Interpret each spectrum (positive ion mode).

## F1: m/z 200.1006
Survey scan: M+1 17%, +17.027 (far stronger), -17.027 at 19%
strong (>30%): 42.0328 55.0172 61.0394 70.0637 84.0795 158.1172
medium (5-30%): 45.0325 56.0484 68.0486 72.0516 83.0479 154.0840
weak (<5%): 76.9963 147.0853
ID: Ion formula probably C8H14N3O3+. This scan alone may not settle the call. Observed at 102 s. Collision energy 20.
Candidates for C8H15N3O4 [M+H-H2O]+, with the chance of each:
- Acetylcitrulline, CC(=O)NC(CCCNC(N)=O)C(=O)O (19%)
- none of these (81%)

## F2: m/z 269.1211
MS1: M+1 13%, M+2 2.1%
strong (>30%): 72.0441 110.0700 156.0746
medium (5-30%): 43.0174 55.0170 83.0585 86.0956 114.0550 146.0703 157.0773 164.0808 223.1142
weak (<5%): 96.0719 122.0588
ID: Mass differences fit CH2O2 to 223.1142. Peaks explained: 156.0746 C6H10N3O2+, 110.0700 C5H8N3+, 86.0956 C5H12N+, 72.0441 C3H6NO+. [M+H]+ of C11H16N4O4; best candidate, uncertain: N-Acetyl-L-carnosine, CC(=O)NCCC(=O)NC(Cc1cnc[nH]1)C(=O)O. Likely class: Peptidomimetics. Observed at 102 s. Collision energy 20.
Candidates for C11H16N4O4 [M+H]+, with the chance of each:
- N-Acetyl-L-carnosine, CC(=O)NCCC(=O)NC(Cc1cnc[nH]1)C(=O)O (60%)
- none of these (40%)

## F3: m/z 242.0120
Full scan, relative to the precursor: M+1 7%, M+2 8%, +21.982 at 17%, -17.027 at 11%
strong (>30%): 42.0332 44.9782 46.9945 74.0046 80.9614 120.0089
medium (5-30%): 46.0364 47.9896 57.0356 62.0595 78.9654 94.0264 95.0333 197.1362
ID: C6H12NO5S2+; most likely C6H11NO5S2 as [M+H]+. No structure assigned. Likely class: Carboxylic acids and derivatives. This scan alone may not settle the call. Observed at 102 s. Collision energy 20.
Candidates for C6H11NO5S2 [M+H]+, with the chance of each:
- 3-Mercaptolactate-cysteine disulfide, NC(CSSCC(O)C(=O)O)C(=O)O (27%)
- none of these (73%)

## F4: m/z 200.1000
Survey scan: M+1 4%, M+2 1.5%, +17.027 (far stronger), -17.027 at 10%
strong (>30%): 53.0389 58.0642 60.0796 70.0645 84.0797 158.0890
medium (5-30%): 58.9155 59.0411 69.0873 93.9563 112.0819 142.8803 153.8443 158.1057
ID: Mass differences fit C2H2O to 158.0890. Tentatively Acetylcitrulline, CC(=O)NC(CCCNC(N)=O)C(=O)O or a related isomer (C8H15N3O4, [M+H-H2O]+). Likely class: Carboxylic acids and derivatives. This scan alone may not settle the call. Observed at 102 s. Collision energy 20.
Candidates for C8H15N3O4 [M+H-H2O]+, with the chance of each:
- Acetylcitrulline, CC(=O)NC(CCCNC(N)=O)C(=O)O (36%)
- none of these (64%)

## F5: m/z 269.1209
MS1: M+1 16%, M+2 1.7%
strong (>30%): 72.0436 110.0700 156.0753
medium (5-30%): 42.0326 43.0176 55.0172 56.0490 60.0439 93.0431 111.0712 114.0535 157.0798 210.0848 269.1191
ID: Fragments: 156.0753 C6H10N3O2+, 110.0700 C5H8N3+, 72.0436 C3H6NO+, 55.0172 C3H3O+. [M+H]+ of C11H16N4O4; best candidate, uncertain: N-Acetyl-L-carnosine, CC(=O)NCCC(=O)NC(Cc1cnc[nH]1)C(=O)O. Likely class: Peptidomimetics. Observed at 102 s. Collision energy 20.
Candidates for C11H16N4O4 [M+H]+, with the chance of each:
- N-Acetyl-L-carnosine, CC(=O)NCCC(=O)NC(Cc1cnc[nH]1)C(=O)O (60%)
- none of these (40%)

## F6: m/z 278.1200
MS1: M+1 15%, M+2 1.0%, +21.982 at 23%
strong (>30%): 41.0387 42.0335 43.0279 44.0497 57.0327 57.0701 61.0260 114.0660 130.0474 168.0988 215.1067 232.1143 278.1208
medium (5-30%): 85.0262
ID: Mass differences fit CH2O2 to 232.1143. C11H20NO7+; most likely C11H19NO7 as [M+H]+. No structure assigned. Likely class: Carboxylic acids and derivatives. This scan alone may not settle the call. Observed at 103 s. Collision energy 20.

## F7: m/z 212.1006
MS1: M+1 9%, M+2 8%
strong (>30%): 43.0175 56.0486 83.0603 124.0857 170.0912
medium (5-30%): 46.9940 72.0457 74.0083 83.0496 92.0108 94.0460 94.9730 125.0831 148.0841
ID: Mass differences fit C2H2O to 170.0912, CH2O2 + H2O to 148.0841, C5H7NO3 to 83.0603. C9H14N3O3+; most likely C9H13N3O3 as [M+H]+. No structure assigned. Likely class: Carboxylic acids and derivatives. This scan alone may not settle the call. Observed at 103 s. Collision energy 20.
Candidates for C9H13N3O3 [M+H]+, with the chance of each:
- N-Acetyl-1-methyl-histidine, CC(=O)NC(Cc1cn(C)cn1)C(=O)O (30%)
- N-Acetyl-3-methylhistidine, CC(=O)NC(Cc1cncn1C)C(=O)O (4%)
- none of these (66%)

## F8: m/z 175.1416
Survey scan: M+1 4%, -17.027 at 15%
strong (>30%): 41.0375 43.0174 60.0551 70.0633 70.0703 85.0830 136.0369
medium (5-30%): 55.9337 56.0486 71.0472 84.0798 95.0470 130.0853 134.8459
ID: Mass differences fit C2H7N to 130.0853, C3H9NO2 to 84.0798. Ion formula probably C8H19N2O2+. This scan alone may not settle the call. Observed at 103 s. Collision energy 20.

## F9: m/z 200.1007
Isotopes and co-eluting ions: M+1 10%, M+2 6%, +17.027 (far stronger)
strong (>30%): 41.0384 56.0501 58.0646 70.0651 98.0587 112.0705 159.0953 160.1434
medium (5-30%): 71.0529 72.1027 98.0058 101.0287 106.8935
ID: Main product ions: 98.0587 C5H8NO+, 70.0651 C4H8N+, 58.0646 C3H8N+, 56.0501 C3H6N+, 41.0384 C3H5+. Ion formula probably C8H14N3O3+. Observed at 103 s. Collision energy 20.
Candidates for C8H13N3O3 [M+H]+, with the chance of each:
- NN1CC(CN2C=COCC2)OC1=O (in silico) (10%)
- none of these (90%)

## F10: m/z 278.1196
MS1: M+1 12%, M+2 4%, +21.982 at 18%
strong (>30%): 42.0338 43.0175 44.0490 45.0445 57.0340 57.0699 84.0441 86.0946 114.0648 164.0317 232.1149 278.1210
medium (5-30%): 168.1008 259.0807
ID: Mass differences fit CH2O2 to 232.1149. C11H20NO7+; most likely C11H19NO7 as [M+H]+. No structure assigned. Likely class: Carboxylic acids and derivatives. This scan alone may not settle the call. Observed at 103 s. Collision energy 20.

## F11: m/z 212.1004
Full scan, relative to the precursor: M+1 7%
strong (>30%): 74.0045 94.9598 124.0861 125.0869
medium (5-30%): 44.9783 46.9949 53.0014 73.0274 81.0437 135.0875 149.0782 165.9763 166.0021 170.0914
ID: Mass differences fit C2H2O to 170.0914. C9H14N3O3+; most likely C9H13N3O3 as [M+H]+. No structure assigned. Likely class: Carboxylic acids and derivatives. This scan alone may not settle the call. Observed at 103 s. Collision energy 20.
Candidates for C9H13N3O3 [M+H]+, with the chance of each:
- N-Acetyl-1-methyl-histidine, CC(=O)NC(Cc1cn(C)cn1)C(=O)O (26%)
- 2-acetamido-4-(1H-imidazol-5-yl)butanoic acid, CC(=O)NC(CCc1cnc[nH]1)C(=O)O (7%)
- none of these (67%)

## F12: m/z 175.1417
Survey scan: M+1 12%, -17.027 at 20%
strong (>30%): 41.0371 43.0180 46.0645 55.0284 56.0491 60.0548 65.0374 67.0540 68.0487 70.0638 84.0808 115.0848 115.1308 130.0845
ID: Mass differences fit C2H7N to 130.0845. Main product ions: 84.0808 C5H10N+, 70.0638 C4H8N+, 56.0491 C3H6N+, 46.0645 C2H8N+. Ion formula probably C8H19N2O2+. May be an in-source fragment. Observed at 103 s. Collision energy 20.

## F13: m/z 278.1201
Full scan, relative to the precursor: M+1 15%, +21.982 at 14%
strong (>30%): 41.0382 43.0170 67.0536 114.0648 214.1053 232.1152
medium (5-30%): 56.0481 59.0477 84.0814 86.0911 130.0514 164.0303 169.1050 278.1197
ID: Mass differences fit CH2O2 to 232.1152, CH2O2 + H2O to 214.1053. C11H20NO7+; most likely C11H19NO7 as [M+H]+. No structure assigned. Likely class: Carboxylic acids and derivatives. This scan alone may not settle the call. Observed at 104 s. Collision energy 20.

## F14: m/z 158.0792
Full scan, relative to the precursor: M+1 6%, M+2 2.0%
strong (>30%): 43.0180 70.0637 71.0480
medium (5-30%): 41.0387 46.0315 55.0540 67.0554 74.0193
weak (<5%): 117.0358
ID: The ion is C7H12NO3+. This scan alone may not settle the call. Observed at 104 s. Collision energy 20.
Candidates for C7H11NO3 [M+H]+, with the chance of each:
- N-acetylproline, CC(=O)N1CCCC1C(=O)O (15%)
- none of these (85%)

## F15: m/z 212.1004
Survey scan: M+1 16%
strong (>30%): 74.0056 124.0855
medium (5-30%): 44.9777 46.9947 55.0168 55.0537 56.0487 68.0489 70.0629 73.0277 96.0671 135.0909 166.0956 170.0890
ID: Mass differences fit C2H2O to 170.0890, CH2O2 to 166.0956. C9H14N3O3+; most likely C9H13N3O3 as [M+H]+. No structure assigned. Likely class: Carboxylic acids and derivatives. This scan alone may not settle the call. Observed at 104 s. Collision energy 20.
Candidates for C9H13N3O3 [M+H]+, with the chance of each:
- N-Acetyl-1-methyl-histidine, CC(=O)NC(Cc1cn(C)cn1)C(=O)O (26%)
- 2-acetamido-4-(1H-imidazol-5-yl)butanoic acid, CC(=O)NC(CCc1cnc[nH]1)C(=O)O (7%)
- none of these (67%)

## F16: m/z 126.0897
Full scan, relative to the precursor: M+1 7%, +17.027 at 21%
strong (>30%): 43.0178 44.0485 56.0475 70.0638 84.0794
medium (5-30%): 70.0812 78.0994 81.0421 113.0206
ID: Mass differences fit C2H2O to 84.0794. The ion is C7H12NO+. This scan alone may not settle the call. Observed at 104 s. Collision energy 20.

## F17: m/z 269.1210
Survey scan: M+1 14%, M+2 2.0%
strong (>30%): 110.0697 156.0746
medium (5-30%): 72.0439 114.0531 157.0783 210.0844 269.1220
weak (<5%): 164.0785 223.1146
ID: Peaks explained: 210.0844 C9H12N3O3+, 156.0746 C6H10N3O2+, 110.0697 C5H8N3+, 72.0439 C3H6NO+. [M+H]+ of C11H16N4O4, probably N-Acetyl-L-carnosine, CC(=O)NCCC(=O)NC(Cc1cnc[nH]1)C(=O)O. Observed at 104 s. Collision energy 20.
Candidates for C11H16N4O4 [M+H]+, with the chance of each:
- N-Acetyl-L-carnosine, CC(=O)NCCC(=O)NC(Cc1cnc[nH]1)C(=O)O (90%)
- none of these (10%)

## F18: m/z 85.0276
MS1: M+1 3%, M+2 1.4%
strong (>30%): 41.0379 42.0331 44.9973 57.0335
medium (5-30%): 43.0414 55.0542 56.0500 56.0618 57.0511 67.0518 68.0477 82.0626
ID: Mass differences fit CO to 57.0335, CO2 to 41.0379. Peaks explained: 57.0335 C3H5O+, 44.9973 CHO2+, 41.0379 C3H5+. Ion formula probably C4H5O2+. May be an in-source fragment. Much of the strong signal is not assigned to this ion. Observed at 104 s. Collision energy 20.

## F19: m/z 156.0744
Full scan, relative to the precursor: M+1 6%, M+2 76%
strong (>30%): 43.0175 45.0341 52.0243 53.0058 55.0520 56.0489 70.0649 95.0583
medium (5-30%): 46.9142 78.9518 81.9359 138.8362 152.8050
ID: C6H10N3O2+; most likely C6H9N3O2 as [M+H]+. No structure assigned. This scan alone may not settle the call. Observed at 104 s. Collision energy 20.
Candidates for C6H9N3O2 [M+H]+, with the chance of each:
- histidine, NC(Cc1c[nH]cn1)C(=O)O (44%)
- medazomide, CN1N=C(C(N)=O)CCC1=O (4%)
- 4-azido-6,8-dioxabicyclo[3.2.1]octane, [N-]=[N+]=NC1CCC2COC1O2 (3%)
- none of these (49%)

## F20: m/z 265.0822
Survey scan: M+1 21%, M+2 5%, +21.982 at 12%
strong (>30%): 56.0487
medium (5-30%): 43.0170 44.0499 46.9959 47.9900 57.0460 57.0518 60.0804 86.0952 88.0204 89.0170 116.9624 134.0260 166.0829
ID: Fragments with one fitting formula: 86.0952 C5H12N+, 60.0804 C3H10N+, 57.0460 C2H5N2+, 56.0487 C3H6N+, 44.0499 C2H6N+, 43.0170 C2H3O+. Commonly read as 86.0952 (leucine or isoleucine immonium), though other structures fit. Ranked ion formulas (unconfirmed): C9H17N2O5S+ (score 0.20, explains 96%). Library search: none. Observed at 104 s. Collision energy 20.

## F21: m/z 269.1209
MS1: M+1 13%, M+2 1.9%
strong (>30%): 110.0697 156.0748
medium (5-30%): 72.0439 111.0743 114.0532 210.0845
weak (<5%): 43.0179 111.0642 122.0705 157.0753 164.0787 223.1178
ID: Main product ions: 210.0845 C9H12N3O3+, 156.0748 C6H10N3O2+, 114.0532 C5H8NO2+, 110.0697 C5H8N3+, 72.0439 C3H6NO+, 43.0179 C2H3O+. [M+H]+ of C11H16N4O4, probably N-Acetyl-L-carnosine, CC(=O)NCCC(=O)NC(Cc1cnc[nH]1)C(=O)O. Observed at 105 s. Collision energy 20.
Candidates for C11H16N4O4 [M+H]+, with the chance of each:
- N-Acetyl-L-carnosine, CC(=O)NCCC(=O)NC(Cc1cnc[nH]1)C(=O)O (89%)
- none of these (11%)

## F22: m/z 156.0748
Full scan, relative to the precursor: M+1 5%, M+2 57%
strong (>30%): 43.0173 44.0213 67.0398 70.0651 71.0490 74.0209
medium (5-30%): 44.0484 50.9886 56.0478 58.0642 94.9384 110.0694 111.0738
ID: Mass differences fit CH2O2 to 110.0694. Ion formula probably C6H10N3O2+. This scan alone may not settle the call. Observed at 105 s. Collision energy 20.

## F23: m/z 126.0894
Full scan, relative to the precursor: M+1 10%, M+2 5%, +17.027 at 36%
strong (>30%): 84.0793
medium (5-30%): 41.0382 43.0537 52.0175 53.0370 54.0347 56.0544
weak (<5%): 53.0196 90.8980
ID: Mass differences fit C2H2O to 84.0793. Ion formula probably C7H12NO+. This scan alone may not settle the call. Observed at 105 s. Collision energy 20.
Candidates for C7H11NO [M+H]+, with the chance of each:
- 2-Ethyl-4,5-dimethyloxazole, CCc1nc(C)c(C)o1 (10%)
- none of these (90%)

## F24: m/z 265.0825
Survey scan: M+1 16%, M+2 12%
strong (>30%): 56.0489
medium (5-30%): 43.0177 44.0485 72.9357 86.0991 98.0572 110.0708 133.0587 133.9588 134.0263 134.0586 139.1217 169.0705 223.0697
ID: Fragments with one fitting formula: 56.0489 C3H6N+, 44.0485 C2H6N+, 43.0177 C2H3O+. Ranked ion formulas (unconfirmed): C9H17N2O5S+ (score 0.09, explains 62%). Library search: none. Observed at 105 s. Collision energy 20.

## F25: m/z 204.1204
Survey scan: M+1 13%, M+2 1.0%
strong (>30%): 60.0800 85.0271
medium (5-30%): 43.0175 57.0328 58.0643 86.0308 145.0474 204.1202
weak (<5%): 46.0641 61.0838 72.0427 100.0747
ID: Fragment formulas: 85.0271 C4H5O2+, 60.0800 C3H10N+, 43.0175 C2H3O+. Tentatively Acetylcarnitine, CC(=O)OC(CC(=O)O)C[N+](C)(C)C or a related isomer (C9H18NO4, [M]+). Likely class: Fatty Acyls. Observed at 105 s. Collision energy 20.
Candidates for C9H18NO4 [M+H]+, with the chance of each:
- Acetylcarnitine, CC(=O)OC(CC(=O)O)C[N+](C)(C)C (30%)
- none of these (70%)

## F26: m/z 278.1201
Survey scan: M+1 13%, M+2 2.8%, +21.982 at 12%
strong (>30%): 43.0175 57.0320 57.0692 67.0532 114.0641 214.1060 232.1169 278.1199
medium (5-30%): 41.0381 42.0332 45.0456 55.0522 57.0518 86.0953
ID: Mass differences fit CH2O2 to 232.1169, CH2O2 + H2O to 214.1060. C11H20NO7+; most likely C11H19NO7 as [M+H]+. No structure assigned. Likely class: Carboxylic acids and derivatives. This scan alone may not settle the call. Observed at 105 s. Collision energy 20.

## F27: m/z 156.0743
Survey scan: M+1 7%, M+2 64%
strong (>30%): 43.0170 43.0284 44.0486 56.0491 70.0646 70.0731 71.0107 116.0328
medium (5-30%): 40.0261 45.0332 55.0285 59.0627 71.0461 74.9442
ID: The ion is C6H10N3O2+. This scan alone may not settle the call. Observed at 105 s. Collision energy 20.
Candidates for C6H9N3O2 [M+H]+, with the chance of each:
- medazomide, CN1N=C(C(N)=O)CCC1=O (35%)
- none of these (65%)

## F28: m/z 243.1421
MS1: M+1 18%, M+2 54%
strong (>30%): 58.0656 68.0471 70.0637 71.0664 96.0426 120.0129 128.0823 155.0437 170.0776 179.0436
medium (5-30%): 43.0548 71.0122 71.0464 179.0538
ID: Fragments with one fitting formula: 71.0122 C3H3O2+, 70.0637 C4H8N+, 58.0656 C3H8N+, 43.0548 C3H7+. Commonly read as 70.0637 (proline immonium), though other structures fit. No formula scored well. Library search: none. Observed at 105 s. Collision energy 20.

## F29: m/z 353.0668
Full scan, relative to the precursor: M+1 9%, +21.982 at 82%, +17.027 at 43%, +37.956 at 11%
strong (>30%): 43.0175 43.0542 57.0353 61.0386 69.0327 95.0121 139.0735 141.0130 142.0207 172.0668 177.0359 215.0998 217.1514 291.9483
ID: The ion at 177.0359 would be the monomer if this is a proton-bound dimer. Mass differences fit C6H8O6 to 177.0359. Fragments with one fitting formula: 43.0542 C3H7+, 43.0175 C2H3O+. No formula scored well. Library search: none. Observed at 106 s. Collision energy 20.

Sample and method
Organism: Homo sapiens
MS platform: Bruker TIMS tof MS
Preparation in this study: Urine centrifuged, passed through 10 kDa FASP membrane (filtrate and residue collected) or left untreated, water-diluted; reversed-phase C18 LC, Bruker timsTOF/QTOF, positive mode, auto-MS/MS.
Sample metadata: material: urine; extract: FASP filtrate; sample source: Urine; factor: Metabolite peak Area; chromatography: Reversed phase; Bruker Intensity Solo 1.8 C18-2 (2.1 × 100 mm 1.8 μm 90 Å)
Study: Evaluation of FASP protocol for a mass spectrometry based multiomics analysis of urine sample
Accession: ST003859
